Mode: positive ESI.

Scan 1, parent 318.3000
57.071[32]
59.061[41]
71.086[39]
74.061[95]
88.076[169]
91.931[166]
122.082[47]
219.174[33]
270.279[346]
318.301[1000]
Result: Ion C18H40NO3+, likely [M+H]+ of C18H39NO3; structure open. Retention 3.2 min.
Peak formulas, by exact mass: 57.071 C4H9+; 71.086 C5H11+; 74.061 C3H8NO+; 88.076 C4H10NO+; 122.082 C4H12NO3+ (loss of C14H28); 270.279 C17H36NO+ (loss of CH4O2); 318.301 C18H40NO3+ precursor

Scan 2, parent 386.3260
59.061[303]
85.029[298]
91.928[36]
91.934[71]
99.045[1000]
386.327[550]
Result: Ion formula probably C22H44NO4+. Likely class: Fatty Acyls. Retention 3.2 min.
Peak formulas, by exact mass: 85.029 C4H5O2+; 99.045 C5H7O2+; 386.327 C22H44NO4+ precursor

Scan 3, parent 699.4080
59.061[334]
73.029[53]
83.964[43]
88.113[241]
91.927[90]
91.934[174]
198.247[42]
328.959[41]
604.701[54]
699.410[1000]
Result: Low-mass fragments fit 88.113 C5H14N+, 73.029 C3H5O2+, 59.061 C2H7N2+. Formula: undetermined. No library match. Retention 3.2 min.

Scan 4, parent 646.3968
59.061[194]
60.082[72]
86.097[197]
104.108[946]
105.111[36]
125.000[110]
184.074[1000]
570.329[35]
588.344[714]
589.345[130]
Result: Low-mass fragments fit 104.108 C5H14NO+, 86.097 C5H12N+, 60.082 C3H10N+, 59.061 C2H7N2+. Often a marker: 104.108 (choline); isomers are possible. Formula: undetermined. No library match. Retention 3.2 min.

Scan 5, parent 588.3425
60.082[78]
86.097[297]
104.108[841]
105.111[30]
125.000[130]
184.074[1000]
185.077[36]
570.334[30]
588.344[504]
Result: Low-mass fragments fit 104.108 C5H14NO+, 86.097 C5H12N+, 60.082 C3H10N+. Often a marker: 104.108 (choline); isomers are possible. Formula: undetermined. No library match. Retention 3.2 min.

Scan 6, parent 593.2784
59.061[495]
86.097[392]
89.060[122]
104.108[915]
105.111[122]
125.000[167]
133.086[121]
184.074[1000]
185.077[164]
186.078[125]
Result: Low-mass fragments fit 104.108 C5H14NO+, 89.060 C4H9O2+, 86.097 C5H12N+, 59.061 C2H7N2+. Often a marker: 104.108 (choline); isomers are possible. Formula: undetermined. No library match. Retention 3.2 min.

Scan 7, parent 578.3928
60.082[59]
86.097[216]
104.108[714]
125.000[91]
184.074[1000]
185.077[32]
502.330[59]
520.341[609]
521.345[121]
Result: Low-mass fragments fit 104.108 C5H14NO+, 86.097 C5H12N+, 60.082 C3H10N+. Often a marker: 104.108 (choline); isomers are possible. Formula: undetermined. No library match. Retention 3.2 min.

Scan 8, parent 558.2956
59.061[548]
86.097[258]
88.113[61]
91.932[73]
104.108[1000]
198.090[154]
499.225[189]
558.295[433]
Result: Ion formula probably C26H50KNO7P+. This ion alone may not settle the call. Retention 3.3 min.
Peak formulas, by exact mass: 86.097 C5H12N+; 88.113 C5H14N+; 104.108 C5H14NO+; 499.225 C23H41KO7P+ (loss of C3H9N); 558.295 C26H50KNO7P+ precursor

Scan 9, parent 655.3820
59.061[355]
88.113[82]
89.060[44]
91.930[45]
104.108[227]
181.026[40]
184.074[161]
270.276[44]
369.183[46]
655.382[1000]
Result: Low-mass fragments fit 104.108 C5H14NO+, 89.060 C4H9O2+, 88.113 C5H14N+, 59.061 C2H7N2+. Often a marker: 104.108 (choline); isomers are possible. Formula: undetermined. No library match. Retention 3.3 min.

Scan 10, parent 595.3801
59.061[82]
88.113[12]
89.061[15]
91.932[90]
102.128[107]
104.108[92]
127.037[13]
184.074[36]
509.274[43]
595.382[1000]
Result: Low-mass fragments fit 104.108 C5H14NO+, 102.128 C6H16N+, 89.061 C4H9O2+, 88.113 C5H14N+, 59.061 C2H7N2+. Often a marker: 104.108 (choline); isomers are possible. Formula: undetermined. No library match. Retention 3.3 min.

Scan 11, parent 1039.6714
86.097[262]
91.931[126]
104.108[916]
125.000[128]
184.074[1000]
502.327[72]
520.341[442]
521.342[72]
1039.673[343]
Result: Ion formula probably C52H101N2O14P2+. Likely class: Glycerophospholipids. Retention 3.3 min.
Peak formulas, by exact mass: 86.097 C5H12N+; 104.108 C5H14NO+; 184.074 C5H15NO4P+; 1039.673 C52H101N2O14P2+ precursor

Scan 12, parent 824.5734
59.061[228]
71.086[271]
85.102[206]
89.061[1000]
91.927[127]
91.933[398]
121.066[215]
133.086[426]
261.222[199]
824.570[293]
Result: Ion C42H82NO14+, likely [M+NH4]+ of C42H78O14; structure open. Retention 3.3 min.
Peak formulas, by exact mass: 71.086 C5H11+; 85.102 C6H13+; 89.061 C4H9O2+; 121.066 C8H9O+; 133.086 C6H13O3+; 261.222 C18H29O+; 824.570 C42H82NO14+ precursor
Candidates for C42H78O14 [M+NH4]+, with the chance of each: 0.13 CCCCCCCCCCc1ccc(OCCOCCOCCOCCOCCOCCOCCOCCOCCOCCOCCOCCOCCO)cc1 (in silico); 0.87 none of these

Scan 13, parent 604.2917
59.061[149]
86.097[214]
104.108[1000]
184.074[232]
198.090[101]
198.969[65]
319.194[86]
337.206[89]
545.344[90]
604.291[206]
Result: Ion formula probably C28H46NO13+. The call may need more than this one scan. Retention 3.3 min.

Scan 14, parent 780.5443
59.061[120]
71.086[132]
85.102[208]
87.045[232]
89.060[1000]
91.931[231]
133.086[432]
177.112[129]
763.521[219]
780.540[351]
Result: Ion formula probably C40H78NO13+. Retention 3.3 min.
Peak formulas, by exact mass: 71.086 C5H11+; 85.102 C6H13+; 87.045 C4H7O2+; 89.060 C4H9O2+; 133.086 C6H13O3+; 177.112 C8H17O4+; 763.521 C40H75O13+ (loss of NH3)

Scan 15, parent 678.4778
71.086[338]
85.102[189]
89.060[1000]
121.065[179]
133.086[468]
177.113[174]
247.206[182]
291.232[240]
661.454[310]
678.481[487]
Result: Tentatively CC(C)CCCCCCc1ccc(OCCOCCOCCOCCOCCOCCOCCOCCOCCOCCO)cc1 or a related isomer (C35H64O11, [M+NH4]+). Likely class: Phenol ethers. Retention 3.3 min.
Peak formulas, by exact mass: 71.086 C5H11+; 85.102 C6H13+; 89.060 C4H9O2+; 121.065 C8H9O+; 133.086 C6H13O3+; 177.113 C8H17O4+; 247.206 C17H27O+; 291.232 C19H31O2+; 661.454 C35H65O11+ (loss of NH3); 678.481 C35H68NO11+ precursor
Candidates for C35H64O11 [M+NH4]+, with the chance of each: 0.29 CCCCCCCCCc1ccc(OCCOCCOCCOCCOCCOCCOCCOCCOCCOCCO)cc1; 0.14 CCCCCCC(C)(C)c1ccc(OCCOCCOCCOCCOCCOCCOCCOCCOCCOCCO)cc1; 0.06 CC(C)C(C)CC(C)(C)c1ccc(OCCOCCOCCOCCOCCOCCOCCOCCOCCOCCO)cc1; 0.03 CC(C)CCCCCCc1ccc(OCCOCCOCCOCCOCCOCCOCCOCCOCCOCCO)cc1; 0.48 none of these

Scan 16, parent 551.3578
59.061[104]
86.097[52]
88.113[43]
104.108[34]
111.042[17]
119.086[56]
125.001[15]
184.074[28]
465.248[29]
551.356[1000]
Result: Low-mass fragments fit 119.086 C9H11+, 104.108 C5H14NO+, 88.113 C5H14N+, 86.097 C5H12N+, 59.061 C2H7N2+. Often a marker: 104.108 (choline); isomers are possible. Formula: undetermined. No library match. Retention 3.3 min.

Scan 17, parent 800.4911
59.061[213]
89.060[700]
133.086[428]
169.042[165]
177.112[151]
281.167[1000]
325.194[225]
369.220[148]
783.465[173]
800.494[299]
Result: Neutral losses: NH3 to 783.465. Low-mass fragments fit 89.060 C4H9O2+, 59.061 C2H7N2+. Often a marker: 89.060 (polyethylene glycol unit); isomers are possible. Formula: undetermined. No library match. Retention 3.3 min.

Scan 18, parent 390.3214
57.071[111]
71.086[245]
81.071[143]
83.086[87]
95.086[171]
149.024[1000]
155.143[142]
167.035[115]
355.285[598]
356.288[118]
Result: Ion C21H44NO5+, likely [M+NH4]+ of C21H40O5; structure open. Retention 3.3 min.
Peak formulas, by exact mass: 57.071 C4H9+; 71.086 C5H11+; 81.071 C6H9+; 83.086 C6H11+; 95.086 C7H11+; 155.143 C10H19O+; 355.285 C21H39O4+ (loss of H2O + NH3)

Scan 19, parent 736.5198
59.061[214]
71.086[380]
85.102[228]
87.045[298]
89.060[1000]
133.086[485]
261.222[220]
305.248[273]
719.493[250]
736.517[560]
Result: Neutral losses: NH3 to 719.493. Low-mass fragments fit 89.060 C4H9O2+, 87.045 C4H7O2+, 85.102 C6H13+, 71.086 C5H11+, 59.061 C2H7N2+. Often a marker: 89.060 (polyethylene glycol unit); isomers are possible. Formula: undetermined. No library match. Retention 3.3 min.

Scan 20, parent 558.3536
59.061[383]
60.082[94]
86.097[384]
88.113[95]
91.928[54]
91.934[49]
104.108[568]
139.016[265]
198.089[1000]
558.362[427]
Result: A weak lead: LPC 21:4, C29H52NO7P, [M+H]+. Retention 3.3 min.
Peak formulas, by exact mass: 60.082 C3H10N+; 86.097 C5H12N+; 88.113 C5H14N+; 104.108 C5H14NO+; 139.016 C3H8O4P+; 198.089 C6H17NO4P+; 558.362 C29H53NO7P+ precursor

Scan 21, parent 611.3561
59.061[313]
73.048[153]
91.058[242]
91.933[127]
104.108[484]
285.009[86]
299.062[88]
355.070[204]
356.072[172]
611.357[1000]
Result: Low-mass fragments fit 104.108 C5H14NO+, 59.061 C2H7N2+. Often a marker: 104.108 (choline); isomers are possible. Formula: undetermined. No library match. Retention 3.4 min.

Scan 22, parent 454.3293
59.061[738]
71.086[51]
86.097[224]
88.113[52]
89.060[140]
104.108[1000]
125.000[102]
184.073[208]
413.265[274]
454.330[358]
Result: A weak lead: LPC O-14:0, C22H48NO6P, [M+H]+. This scan alone may not settle the call. Retention 3.4 min.
Peak formulas, by exact mass: 71.086 C5H11+; 86.097 C5H12N+; 88.113 C5H14N+; 104.108 C5H14NO+; 125.000 C2H6O4P+; 184.073 C5H15NO4P+; 454.330 C22H49NO6P+ precursor

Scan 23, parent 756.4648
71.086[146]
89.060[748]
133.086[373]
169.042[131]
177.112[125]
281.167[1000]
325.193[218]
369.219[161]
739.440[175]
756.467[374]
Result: Neutral losses: NH3 to 739.440. Tentative formulas, best first: C38H66N3O12+ (92% of fragment height). If C38H66N3O12+: assigned ions: 739.440 C38H63N2O12+, 369.219 C22H29N2O3+, 325.193 C20H25N2O2+, 281.167 C18H21N2O+, 177.112 C8H17O4+, 133.086 C6H13O3+, 89.060 C4H9O2+, 71.086 C5H11+. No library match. Retention 3.4 min.

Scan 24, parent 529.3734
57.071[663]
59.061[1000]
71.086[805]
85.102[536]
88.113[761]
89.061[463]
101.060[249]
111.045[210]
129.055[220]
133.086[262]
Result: Low-mass fragments fit 89.061 C4H9O2+, 88.113 C5H14N+, 85.102 C6H13+, 71.086 C5H11+, 59.061 C2H7N2+, 57.071 C4H9+. Often a marker: 89.061 (polyethylene glycol unit); isomers are possible. Formula: undetermined. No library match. Retention 3.4 min.

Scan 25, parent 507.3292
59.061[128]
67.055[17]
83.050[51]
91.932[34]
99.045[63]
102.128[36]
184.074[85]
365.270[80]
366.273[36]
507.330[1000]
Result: Low-mass fragments fit 102.128 C6H16N+, 67.055 C5H7+, 59.061 C2H7N2+. Formula: undetermined. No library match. Retention 3.4 min.

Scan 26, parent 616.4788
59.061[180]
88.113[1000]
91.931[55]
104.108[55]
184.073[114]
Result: Low-mass fragments fit 104.108 C5H14NO+, 88.113 C5H14N+, 59.061 C2H7N2+. Formula: undetermined. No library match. Retention 3.4 min.

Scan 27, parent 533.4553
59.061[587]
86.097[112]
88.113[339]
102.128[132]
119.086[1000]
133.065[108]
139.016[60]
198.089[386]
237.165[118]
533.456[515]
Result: Low-mass fragments fit 119.086 C9H11+, 102.128 C6H16N+, 88.113 C5H14N+, 86.097 C5H12N+, 59.061 C2H7N2+. Formula: undetermined. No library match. Retention 3.4 min.

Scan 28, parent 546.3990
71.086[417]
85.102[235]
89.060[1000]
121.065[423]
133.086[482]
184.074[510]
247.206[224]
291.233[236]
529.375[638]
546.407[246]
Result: Neutral losses: NH3 to 529.375. Low-mass fragments fit 89.060 C4H9O2+, 85.102 C6H13+, 71.086 C5H11+. Often a marker: 89.060 (polyethylene glycol unit); isomers are possible. Formula: undetermined. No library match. Retention 3.4 min.

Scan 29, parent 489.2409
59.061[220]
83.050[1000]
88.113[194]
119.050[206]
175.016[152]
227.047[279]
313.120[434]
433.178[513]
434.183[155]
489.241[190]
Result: Neutral losses: C4H8 to 433.178. Low-mass fragments fit 88.113 C5H14N+, 59.061 C2H7N2+. Tentative formulas, best first: C26H37N2O5S+ (88% of fragment height). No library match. Retention 3.4 min.

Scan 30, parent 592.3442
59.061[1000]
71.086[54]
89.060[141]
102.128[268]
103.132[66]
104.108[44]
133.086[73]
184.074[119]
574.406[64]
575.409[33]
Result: Low-mass fragments fit 102.128 C6H16N+, 89.060 C4H9O2+, 71.086 C5H11+, 59.061 C2H7N2+. Formula: undetermined. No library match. Retention 3.4 min.

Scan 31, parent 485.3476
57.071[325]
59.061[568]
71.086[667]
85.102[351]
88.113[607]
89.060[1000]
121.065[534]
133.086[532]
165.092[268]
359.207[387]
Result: Tentatively CCCCCCC(C)(C)c1ccc(OCCOCCOCCOCCOCCOCCO)cc1 or a related isomer (C27H48O7, [M+H]+). Likely class: Benzene and substituted derivatives. Retention 3.4 min.
Peak formulas, by exact mass: 57.071 C4H9+; 71.086 C5H11+; 85.102 C6H13+; 121.065 C8H9O+; 165.092 C10H13O2+; 359.207 C18H31O7+ (loss of C9H18)
Candidates for C27H48O7 [M+H]+, with the chance of each: 0.14 CCCCCCC(C)(C)c1ccc(OCCOCCOCCOCCOCCOCCO)cc1; 0.12 CCCCCCCCCc1ccc(OCCOCCOCCOCCOCCOCCO)cc1; 0.74 none of these

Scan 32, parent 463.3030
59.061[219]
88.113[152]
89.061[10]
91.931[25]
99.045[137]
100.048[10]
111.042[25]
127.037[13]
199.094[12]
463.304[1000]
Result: The ion is C25H44NaO6+. This ion alone may not settle the call. Retention 3.4 min.

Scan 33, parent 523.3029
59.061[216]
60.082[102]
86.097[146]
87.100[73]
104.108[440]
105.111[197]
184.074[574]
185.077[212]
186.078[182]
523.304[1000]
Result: Low-mass fragments fit 104.108 C5H14NO+, 86.097 C5H12N+, 60.082 C3H10N+, 59.061 C2H7N2+. Often a marker: 104.108 (choline); isomers are possible. Formula: undetermined. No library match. Retention 3.4 min.

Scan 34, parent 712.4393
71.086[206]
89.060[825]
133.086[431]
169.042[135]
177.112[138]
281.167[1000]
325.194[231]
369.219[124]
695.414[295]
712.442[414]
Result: Neutral losses: NH3 to 695.414. Tentative formulas, best first: C36H62N3O11+ (93% of fragment height); C34H67NO12P+ (95% of fragment height). If C36H62N3O11+: fragment formulas: 695.414 C36H59N2O11+, 369.219 C22H29N2O3+, 325.194 C20H25N2O2+, 281.167 C18H21N2O+, 177.112 C8H17O4+, 133.086 C6H13O3+, 89.060 C4H9O2+, 71.086 C5H11+. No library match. Retention 3.4 min.

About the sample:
Source: Homo sapiens
Acquired on: Q-Exactive
Preparation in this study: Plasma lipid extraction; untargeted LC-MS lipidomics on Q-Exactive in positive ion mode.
Material: plasma
Method: positive mode LC-MS, Q-Exactive
Clinical group: normal control
Project: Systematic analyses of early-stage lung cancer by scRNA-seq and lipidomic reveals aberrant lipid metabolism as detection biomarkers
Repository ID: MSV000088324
